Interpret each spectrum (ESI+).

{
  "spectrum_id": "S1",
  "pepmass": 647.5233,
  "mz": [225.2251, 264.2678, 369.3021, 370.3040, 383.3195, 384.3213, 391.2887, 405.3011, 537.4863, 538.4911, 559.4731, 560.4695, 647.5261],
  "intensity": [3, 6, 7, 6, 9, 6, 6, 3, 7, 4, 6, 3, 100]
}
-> C38H72NaO6+; most likely C38H72O6 as [M+Na]+. No structure assigned. Class: Glycerolipids. Confidence 0.95. Eluted at 11.7 min.
Fragment ions: 383.3195 C23H43O4+; 405.3011 C23H42NaO4+; 647.5261 C38H72NaO6+ precursor

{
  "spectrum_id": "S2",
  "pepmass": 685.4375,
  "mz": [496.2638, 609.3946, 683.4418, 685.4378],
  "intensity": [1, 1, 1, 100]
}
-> Ion formula probably C42H63NaO4P+. This ion alone may not settle the call. Eluted at 11.8 min.

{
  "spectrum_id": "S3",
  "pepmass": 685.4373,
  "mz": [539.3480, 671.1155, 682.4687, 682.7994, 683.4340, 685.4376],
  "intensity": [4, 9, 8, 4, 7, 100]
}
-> The ion is C42H63NaO4P+. This ion alone may not settle the call. Eluted at 11.9 min.

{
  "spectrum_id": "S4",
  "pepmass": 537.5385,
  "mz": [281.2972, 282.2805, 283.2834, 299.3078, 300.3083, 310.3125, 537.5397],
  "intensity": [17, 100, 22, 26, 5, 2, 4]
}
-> Tentatively N-[2-(hexadecanoylamino)ethyl]hexadecanamide, CCCCCCCCCCCCCCCC(=O)NCCNC(=O)CCCCCCCCCCCCCCC or a related isomer (C34H68N2O2, [M+H]+). Class: Fatty Acyls. Confidence 0.68. Eluted at 12.0 min.
Fragment ions: 281.2972 C18H37N2+; 282.2805 C18H36NO+; 299.3078 C18H39N2O+; 537.5397 C34H69N2O2+ precursor
Chance of each structure for C34H68N2O2 [M+H]+: N-[2-(hexadecanoylamino)ethyl]hexadecanamide, CCCCCCCCCCCCCCCC(=O)NCCNC(=O)CCCCCCCCCCCCCCC 0.68; not listed 0.32

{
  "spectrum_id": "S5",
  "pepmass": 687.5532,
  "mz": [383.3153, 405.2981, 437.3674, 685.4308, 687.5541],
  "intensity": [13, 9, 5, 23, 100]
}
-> The ion is C41H76NaO6+. Confidence 0.97. Eluted at 12.3 min.
Fragment ions: 437.3674 C27H49O4+; 687.5541 C41H76NaO6+ precursor

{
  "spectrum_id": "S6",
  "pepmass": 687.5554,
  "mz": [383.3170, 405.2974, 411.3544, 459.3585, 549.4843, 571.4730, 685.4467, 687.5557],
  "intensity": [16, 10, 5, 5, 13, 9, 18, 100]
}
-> Ion formula probably C41H76NaO6+. Class: Glycerolipids. A better scan would help confirm this. Confidence 0.90. Eluted at 12.3 min.
Fragment ions: 571.4730 C35H64NaO4+; 687.5557 C41H76NaO6+ precursor

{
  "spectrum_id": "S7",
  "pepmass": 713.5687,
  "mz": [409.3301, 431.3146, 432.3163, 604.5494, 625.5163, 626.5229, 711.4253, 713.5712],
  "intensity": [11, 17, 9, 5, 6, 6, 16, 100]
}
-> Ion formula probably C43H78NaO6+. Eluted at 12.6 min.

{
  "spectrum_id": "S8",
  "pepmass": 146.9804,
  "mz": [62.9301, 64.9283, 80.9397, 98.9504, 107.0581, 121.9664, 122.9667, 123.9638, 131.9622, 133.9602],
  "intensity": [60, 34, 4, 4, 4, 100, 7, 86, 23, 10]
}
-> Reads as inorganic or metal-containing ion. Confidence 0.80. Eluted at 13.1 min.

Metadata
Source given for the study: food metagenome
MS platform: maXis
Sample metadata: setting: solid material, frozen; method: C18 reverse phase UHPLC, ESI positive, Bruker maXis impact HD; material: Lentils_dry_cooked_NS_as_to_fat_added_in_cooking; food category: food_source_plant; extract: ethanol-water (19:1)
Title: GFOP - Food - Beverage - Data set 1
Tags: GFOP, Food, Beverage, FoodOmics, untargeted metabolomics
